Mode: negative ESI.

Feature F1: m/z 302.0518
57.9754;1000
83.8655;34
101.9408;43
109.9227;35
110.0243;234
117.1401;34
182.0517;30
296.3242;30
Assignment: Likely inorganic or metal-containing ion. The spectrum may be mixed. Eluted at 2.9 min. CE 35.

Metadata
Organism or sample type: Homo sapiens
Instrument: Thermo Fusion Tribrid Orbitrap
Treatment: before FMT-AID
Material: colon biopsy
Clinical group: ulcerative colitis
Sample: sample source: Biopsy; factor: Pre-FMT; chromatography: Reversed phase; ACQUITY UPLC CSH C18 (100 x 1 mm, 1.7 um)
Project: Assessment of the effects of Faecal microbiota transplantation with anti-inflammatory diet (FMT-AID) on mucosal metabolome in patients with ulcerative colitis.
